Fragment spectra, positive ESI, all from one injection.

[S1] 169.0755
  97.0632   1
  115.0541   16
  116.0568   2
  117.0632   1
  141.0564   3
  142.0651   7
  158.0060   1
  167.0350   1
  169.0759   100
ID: [M+H]+ of C11H8N2; best candidate, uncertain: Norharman, c1ccc2c(c1)[nH]c1cnccc12. (p = 0.56). RT = 2.3 min.
Chance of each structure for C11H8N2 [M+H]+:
Norharman, c1ccc2c(c1)[nH]c1cnccc12 (0.56)
5-Carboline, c1ccc2c(c1)[nH]c1ccncc12 (0.05)
other (0.39)
Peaks:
115.0541 = C9H7+ (loss of C2H2N2)
142.0651 = C10H8N+ (loss of HCN)
169.0759 = precursor

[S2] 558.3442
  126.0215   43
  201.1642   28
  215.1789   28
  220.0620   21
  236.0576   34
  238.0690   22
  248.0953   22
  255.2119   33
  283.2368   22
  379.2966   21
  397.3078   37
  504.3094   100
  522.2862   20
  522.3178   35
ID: Likely formula C29H51NO7S ([M+H]+, ion C29H52NO7S+). (p = 0.91). RT = 4.8 min.
Chance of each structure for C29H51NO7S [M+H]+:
CC(CCC(O)C(C)C(=O)NCCS(=O)(=O)O)C1CCC2C3C(O)CC4CC(O)CCC4(C)C3CCC12C (in silico) (0.07)
CC(CCC(O)C(C)C1CCC2C3CCC4CC(O)CCC4(C)C3CC(O)C12C)C(=O)NCCS(=O)(=O)O (in silico) (0.03)
other (0.90)
Peaks:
126.0215 = C2H8NO3S+
201.1642 = C15H21+
215.1789 = C16H23+
236.0576 = C8H14NO5S+
248.0953 = C10H18NO4S+
379.2966 = C27H39O+ (loss of C2H13NO6S)
504.3094 = C29H46NO4S+ (loss of 3 H2O)
522.3178 = C29H48NO5S+ (loss of 2 H2O)

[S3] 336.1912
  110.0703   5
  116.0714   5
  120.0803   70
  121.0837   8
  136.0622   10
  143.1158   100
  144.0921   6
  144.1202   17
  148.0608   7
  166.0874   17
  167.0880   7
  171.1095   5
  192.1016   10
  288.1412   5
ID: Likely formula C17H25N3O4 ([M+H]+, ion C17H26N3O4+). (p = 0.98). RT = 3.1 min.
Chance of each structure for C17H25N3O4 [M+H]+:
Gly-Leu-Phe, CC(C)CC(NC(=O)CN)C(=O)NC(Cc1ccccc1)C(=O)O (0.10)
Val-Ala-Phe, CC(NC(=O)C(N)C(C)C)C(=O)NC(Cc1ccccc1)C(=O)O (0.08)
Ala-Val-Phe, CC(N)C(=O)NC(C(=O)NC(Cc1ccccc1)C(=O)O)C(C)C (0.04)
Leu-Gly-Phe, CC(C)CC(N)C(=O)NCC(=O)NC(Cc1ccccc1)C(=O)O (0.04)
other (0.74)
Peaks:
110.0703 = C5H8N3+
116.0714 = C5H10NO2+
120.0803 = C8H10N+
143.1158 = C7H15N2O+ (loss of C10H11NO3)
148.0608 = C5H10NO4+ (loss of C12H16N2)
166.0874 = C9H12NO2+ (loss of C8H14N2O2)
192.1016 = C11H14NO2+ (loss of C6H12N2O2)

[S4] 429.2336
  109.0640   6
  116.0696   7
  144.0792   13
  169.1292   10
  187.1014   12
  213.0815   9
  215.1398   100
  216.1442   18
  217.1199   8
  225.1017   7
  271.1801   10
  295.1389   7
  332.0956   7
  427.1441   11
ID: Likely formula C19H32N4O7 ([M+H]+, ion C19H33N4O7+). A better scan would help confirm this. (p = 0.86). RT = 1.4 min.
Chance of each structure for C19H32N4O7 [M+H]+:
CC(C)C(N)C(=O)NC(CC(=O)O)C(=O)N1CCCC1C(=O)NC(C(=O)O)C(C)C (in silico) (0.11)
other (0.89)
Peaks:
109.0640 = C7H9O+
116.0696 = C5H10NO2+
144.0792 = C10H10N+
213.0815 = C4H13N4O6+
215.1398 = C10H19N2O3+
225.1017 = C14H13N2O+
271.1801 = C17H23N2O+ (loss of C2H10N2O6)
295.1389 = C13H19N4O4+ (loss of C6H14O3)

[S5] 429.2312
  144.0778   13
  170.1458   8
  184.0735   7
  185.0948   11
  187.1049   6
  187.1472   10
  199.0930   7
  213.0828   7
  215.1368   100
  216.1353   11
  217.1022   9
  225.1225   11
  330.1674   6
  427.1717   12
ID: Likely formula C19H32N4O7 ([M+H]+, ion C19H33N4O7+). A better scan would help confirm this. (p = 0.90). RT = 1.5 min.
Chance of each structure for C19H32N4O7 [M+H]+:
CC(C)C(N)C(=O)NC(CC(=O)O)C(=O)N1CCCC1C(=O)NC(C(=O)O)C(C)C (in silico) (0.13)
other (0.87)
Peaks:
185.0948 = C13H13O+
187.1472 = C14H19+
199.0930 = C5H15N2O6+
213.0828 = C4H13N4O6+
215.1368 = C10H19N2O3+
217.1022 = C17H13+
225.1225 = C11H17N2O3+

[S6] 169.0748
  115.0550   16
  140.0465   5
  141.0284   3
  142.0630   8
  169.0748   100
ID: [M+H]+ of C11H8N2; best candidate, uncertain: Norharman, c1ccc2c(c1)[nH]c1cnccc12. (p = 0.52). RT = 2.3 min.
Chance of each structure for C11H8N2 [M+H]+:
Norharman, c1ccc2c(c1)[nH]c1cnccc12 (0.52)
5-Carboline, c1ccc2c(c1)[nH]c1ccncc12 (0.04)
other (0.44)
Peaks:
115.0550 = C9H7+ (loss of C2H2N2)
142.0630 = C10H8N+ (loss of HCN)
169.0748 = precursor

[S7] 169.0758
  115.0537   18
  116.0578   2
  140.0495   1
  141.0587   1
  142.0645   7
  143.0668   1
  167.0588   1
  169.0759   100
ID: [M+H]+ of C11H8N2; best candidate, uncertain: Norharman, c1ccc2c(c1)[nH]c1cnccc12. Class: Indoles and derivatives. (p = 0.58). RT = 2.4 min.
Chance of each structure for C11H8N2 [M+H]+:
Norharman, c1ccc2c(c1)[nH]c1cnccc12 (0.58)
5-Carboline, c1ccc2c(c1)[nH]c1ccncc12 (0.05)
other (0.37)
Peaks:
115.0537 = C9H7+ (loss of C2H2N2)
140.0495 = C10H6N+ (loss of CH3N)
142.0645 = C10H8N+ (loss of HCN)
169.0759 = precursor

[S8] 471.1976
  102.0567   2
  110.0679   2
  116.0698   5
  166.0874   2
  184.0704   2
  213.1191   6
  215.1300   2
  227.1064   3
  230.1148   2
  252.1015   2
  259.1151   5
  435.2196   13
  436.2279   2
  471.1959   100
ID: Precursor loses HCl to 435.2196. Fragments with one fitting formula: 116.0698 C5H10NO2+. RT = 3.1 min

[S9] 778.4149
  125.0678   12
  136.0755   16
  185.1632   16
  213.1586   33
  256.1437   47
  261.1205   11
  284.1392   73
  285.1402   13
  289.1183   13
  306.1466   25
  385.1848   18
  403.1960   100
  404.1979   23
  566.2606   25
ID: Tentatively CCC(C)C(N)C(=O)NC(C(=O)NC(Cc1ccc(O)cc1)C(=O)N1CCCC1C(=O)NC(Cc1c[nH]c2ccccc12)C(=O)NC(C(=O)O)C(C)O)C(C)C or a related isomer (C40H55N7O9, [M+H]+). (p = 0.52). RT = 3.5 min.
Chance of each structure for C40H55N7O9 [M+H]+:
CCC(C)C(N)C(=O)NC(C(=O)NC(Cc1ccc(O)cc1)C(=O)N1CCCC1C(=O)NC(Cc1c[nH]c2ccccc12)C(=O)NC(C(=O)O)C(C)O)C(C)C (0.23)
other (0.77)
Peaks:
136.0755 = C8H10NO+
185.1632 = C10H21N2O+
213.1586 = C11H21N2O2+
256.1437 = C15H18N3O+
284.1392 = C16H18N3O2+

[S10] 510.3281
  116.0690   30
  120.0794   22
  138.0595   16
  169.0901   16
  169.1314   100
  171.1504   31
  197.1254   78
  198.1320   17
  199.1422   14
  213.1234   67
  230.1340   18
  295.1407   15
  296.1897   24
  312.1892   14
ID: Fragments with one fitting formula: 171.1504 C9H19N2O+, 116.0690 C5H10NO2+. RT = 3.0 min

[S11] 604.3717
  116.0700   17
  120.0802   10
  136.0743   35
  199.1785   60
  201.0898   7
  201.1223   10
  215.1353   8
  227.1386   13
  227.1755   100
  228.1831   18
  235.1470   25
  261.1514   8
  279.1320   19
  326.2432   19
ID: Tentatively CC(C)CC(NC(=O)C(NC(=O)C(N)Cc1ccc(O)cc1)C(C)C)C(=O)NC(CC(C)C)C(=O)N1CCCC1C(=O)O or a related isomer (C31H49N5O7, [M+H]+). A better scan would help confirm this. (p = 0.51). RT = 3.4 min.
Peaks:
116.0700 = C5H10NO2+
120.0802 = C8H10N+
136.0743 = C8H10NO+
201.0898 = C13H13O2+
201.1223 = C9H17N2O3+
227.1386 = C11H19N2O3+
227.1755 = C12H23N2O2+
235.1470 = C18H19+

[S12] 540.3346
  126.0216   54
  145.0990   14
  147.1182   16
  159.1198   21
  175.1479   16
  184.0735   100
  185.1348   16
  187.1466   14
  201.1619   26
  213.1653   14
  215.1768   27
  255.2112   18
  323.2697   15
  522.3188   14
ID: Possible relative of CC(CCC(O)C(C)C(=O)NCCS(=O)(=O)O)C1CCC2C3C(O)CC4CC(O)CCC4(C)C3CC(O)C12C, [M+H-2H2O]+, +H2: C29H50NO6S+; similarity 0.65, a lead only. Candidate ion formulas, none certain: C29H50NO6S+, score 0.46. RT = 5.0 min

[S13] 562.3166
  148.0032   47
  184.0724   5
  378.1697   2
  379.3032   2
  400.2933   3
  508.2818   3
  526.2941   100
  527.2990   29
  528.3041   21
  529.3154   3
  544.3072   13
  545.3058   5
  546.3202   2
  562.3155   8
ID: Best ion formula, uncertain: C29H49NNaO6S+. (p = 0.67). RT = 5.3 min.
Chance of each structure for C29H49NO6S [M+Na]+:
CCC1C(=O)C2C3CCC(C(C)CC(C)C(=O)NCCS(=O)(=O)O)C3(C)CCC2C2(C)CCC(O)CC12 (0.07)
CC(C=CCC(C)C1CCC2C3C(O)CC4CC(O)CCC4(C)C3CCC12C)C(=O)NCCS(=O)(=O)O (in silico) (0.06)
other (0.87)
Peaks:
184.0724 = C10H11NNaO+
544.3072 = C29H47NNaO5S+ (loss of H2O)
562.3155 = precursor

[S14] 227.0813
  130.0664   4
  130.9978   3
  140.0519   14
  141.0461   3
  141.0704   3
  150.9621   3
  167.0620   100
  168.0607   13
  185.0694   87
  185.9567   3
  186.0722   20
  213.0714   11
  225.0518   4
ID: Ion formula C13H11N2O2+; adduct and structure open. A better scan would help confirm this. RT = 3.4 min

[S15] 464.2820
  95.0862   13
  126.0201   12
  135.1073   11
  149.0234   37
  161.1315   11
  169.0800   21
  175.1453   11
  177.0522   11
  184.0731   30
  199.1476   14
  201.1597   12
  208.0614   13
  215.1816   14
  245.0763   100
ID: Fragments with one fitting formula: 95.0862 C7H11+. RT = 5.2 min

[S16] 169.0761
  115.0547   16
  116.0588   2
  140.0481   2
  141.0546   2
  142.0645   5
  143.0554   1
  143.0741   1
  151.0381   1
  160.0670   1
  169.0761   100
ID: Likely formula C11H8N2 ([M+H]+, ion C11H9N2+). (p = 0.88). RT = 2.4 min.
Chance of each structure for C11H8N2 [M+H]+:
Norharman, c1ccc2c(c1)[nH]c1cnccc12 (0.06)
Carboline, c1ccc2c(c1)[nH]c1ncccc12 (0.05)
other (0.89)
Peaks:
115.0547 = C9H7+ (loss of C2H2N2)
140.0481 = C10H6N+ (loss of CH3N)
142.0645 = C10H8N+ (loss of HCN)
169.0761 = precursor

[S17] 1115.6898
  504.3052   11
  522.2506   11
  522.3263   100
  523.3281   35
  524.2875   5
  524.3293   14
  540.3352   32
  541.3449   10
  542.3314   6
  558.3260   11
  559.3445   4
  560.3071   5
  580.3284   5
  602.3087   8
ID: Best ion formula, uncertain: C58H103N2O14S2+. Another ion of the same compound would help confirm this. Some main peaks are unassigned, so the spectrum may be mixed. RT = 5.0 min

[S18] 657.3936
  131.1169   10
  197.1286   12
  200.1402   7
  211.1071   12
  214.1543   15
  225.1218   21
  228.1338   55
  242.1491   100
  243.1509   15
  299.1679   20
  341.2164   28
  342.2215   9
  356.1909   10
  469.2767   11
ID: Candidate ion formulas, none certain: C33H57N2O11+, score 0.15. RT = 3.0 min

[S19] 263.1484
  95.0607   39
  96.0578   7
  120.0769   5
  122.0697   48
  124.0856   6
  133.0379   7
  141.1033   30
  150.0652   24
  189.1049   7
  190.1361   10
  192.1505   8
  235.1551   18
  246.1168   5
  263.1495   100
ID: Candidate ion formulas, none certain: C13H19N4O2+, score 0.20. Precursor loses CO to 235.1551. Fragments with one fitting formula: 141.1033 C7H13N2O+, 95.0607 C5H7N2+. RT = 1.0 min

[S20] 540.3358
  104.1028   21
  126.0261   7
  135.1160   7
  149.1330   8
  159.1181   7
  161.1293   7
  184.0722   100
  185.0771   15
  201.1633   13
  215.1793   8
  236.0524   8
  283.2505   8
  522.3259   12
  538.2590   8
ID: Precursor loses H2O to 522.3259. Fragments with one fitting formula: 149.1330 C11H17+. RT = 5.1 min

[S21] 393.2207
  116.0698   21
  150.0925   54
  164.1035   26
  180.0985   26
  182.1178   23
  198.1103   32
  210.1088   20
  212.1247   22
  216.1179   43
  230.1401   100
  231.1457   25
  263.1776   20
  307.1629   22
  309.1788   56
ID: Likely formula C17H32N2O8 ([M+H]+, ion C17H33N2O8+). A better scan would help confirm this. (p = 0.91). RT = 1.4 min.
Peaks:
116.0698 = C5H10NO2+
150.0925 = C9H12NO+
182.1178 = C10H16NO2+
198.1103 = C10H16NO3+ (loss of C7H17NO5)
307.1629 = C16H23N2O4+ (loss of CH10O4)
309.1788 = C16H25N2O4+ (loss of CH8O4)

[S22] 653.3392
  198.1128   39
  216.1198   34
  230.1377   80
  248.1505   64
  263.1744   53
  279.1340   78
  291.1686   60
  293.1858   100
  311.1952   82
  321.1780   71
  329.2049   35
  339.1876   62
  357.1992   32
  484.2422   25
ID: No confident match or formula. RT = 2.9 min

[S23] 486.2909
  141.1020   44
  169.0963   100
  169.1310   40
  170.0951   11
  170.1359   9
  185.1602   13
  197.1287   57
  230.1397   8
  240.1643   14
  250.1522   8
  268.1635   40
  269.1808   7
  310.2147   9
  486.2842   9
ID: Likely formula C22H39N5O7 ([M+H]+, ion C22H40N5O7+). (p = 0.89). RT = 2.3 min.
Peaks:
141.1020 = C7H13N2O+
169.0963 = C8H13N2O2+
170.0951 = C12H12N+
197.1287 = C10H17N2O2+
240.1643 = C7H22N5O4+
269.1808 = C9H25N4O5+

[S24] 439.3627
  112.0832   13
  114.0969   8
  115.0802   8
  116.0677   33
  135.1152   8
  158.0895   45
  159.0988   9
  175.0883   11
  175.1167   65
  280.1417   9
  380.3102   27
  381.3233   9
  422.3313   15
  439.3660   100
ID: Probably FA 18:1 amide of arginine, C24H46N4O3, as [M+H]+. A better scan would help confirm this. (p = 0.72). RT = 5.7 min.
Peaks:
135.1152 = C10H15+
175.1167 = C6H15N4O2+
381.3233 = C21H41N4O2+ (loss of C3H6O)
439.3660 = precursor

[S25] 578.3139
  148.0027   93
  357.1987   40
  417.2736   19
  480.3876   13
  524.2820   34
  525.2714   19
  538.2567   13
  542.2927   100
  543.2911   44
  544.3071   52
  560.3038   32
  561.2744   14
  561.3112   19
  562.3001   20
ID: Likely formula C29H49NO7S ([M+Na]+, ion C29H49NNaO7S+). Class: Steroids and steroid derivatives. A better scan would help confirm this. (p = 0.90). RT = 5.1 min.
Peaks:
357.1987 = C20H30NaO4+
560.3038 = C29H47NNaO6S+ (loss of H2O)

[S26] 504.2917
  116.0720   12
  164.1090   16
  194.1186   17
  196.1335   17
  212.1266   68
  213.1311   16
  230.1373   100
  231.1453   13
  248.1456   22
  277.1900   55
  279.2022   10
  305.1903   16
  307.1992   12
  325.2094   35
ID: Likely formula C23H41N3O9 ([M+H]+, ion C23H42N3O9+). (p = 0.76). RT = 2.8 min.
Chance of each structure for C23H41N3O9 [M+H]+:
CC(C)CC(NCC(=O)C(O)C(O)C(O)CO)C(=O)NC(CC(C)C)C(=O)N1CCCC1C(=O)O (in silico) (0.12)
other (0.88)
Peaks:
116.0720 = C5H10NO2+
194.1186 = C11H16NO2+
196.1335 = C11H18NO2+
212.1266 = C11H18NO3+
230.1373 = C11H20NO4+
277.1900 = C16H25N2O2+
307.1992 = C17H27N2O3+ (loss of C6H15NO6)
325.2094 = C17H29N2O4+ (loss of C6H13NO5)

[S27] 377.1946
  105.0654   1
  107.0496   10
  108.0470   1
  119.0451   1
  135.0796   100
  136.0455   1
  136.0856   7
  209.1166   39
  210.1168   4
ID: Likely Bisphenol A bis(2,3-dihydroxypropyl) ether, CC(C)(c1ccc(OCC(O)CO)cc1)c1ccc(OCC(O)CO)cc1 (C21H28O6, [M+H]+). (p = 0.85). RT = 4.1 min.
Chance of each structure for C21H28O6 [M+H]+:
Bisphenol A bis(2,3-dihydroxypropyl) ether, CC(C)(c1ccc(OCC(O)CO)cc1)c1ccc(OCC(O)CO)cc1 (0.85)
other (0.15)
Peaks:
107.0496 = C7H7O+
135.0796 = C9H11O+
209.1166 = C12H17O3+ (piece *C(C)(C)c1ccc(OCC(O)CO)cc1)

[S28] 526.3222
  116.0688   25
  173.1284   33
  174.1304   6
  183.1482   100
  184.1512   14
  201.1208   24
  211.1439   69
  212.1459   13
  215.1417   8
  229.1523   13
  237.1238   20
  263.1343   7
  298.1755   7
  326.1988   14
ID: Likely formula C25H43N5O7 ([M+H]+, ion C25H44N5O7+). A better scan would help confirm this. (p = 0.74). RT = 3.1 min.
Peaks:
173.1284 = C8H17N2O2+
183.1482 = C10H19N2O+
211.1439 = C11H19N2O2+
215.1417 = C15H19O+
237.1238 = C12H17N2O3+
263.1343 = C9H19N4O5+
298.1755 = C14H24N3O4+
326.1988 = C11H28N5O6+

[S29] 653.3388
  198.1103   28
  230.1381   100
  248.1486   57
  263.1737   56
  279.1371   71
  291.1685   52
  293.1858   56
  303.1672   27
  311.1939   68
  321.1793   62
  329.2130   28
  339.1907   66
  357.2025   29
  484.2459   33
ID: No annotation. RT = 2.9 min

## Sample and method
Source given for the study: animalia
MS platform: maXis
Preparation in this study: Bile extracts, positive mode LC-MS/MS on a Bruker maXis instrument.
Material: bile
Method: positive mode LC-MS/MS, maXis
Dataset: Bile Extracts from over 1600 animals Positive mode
Tags: Bile Acids, Animals, Bile Salts
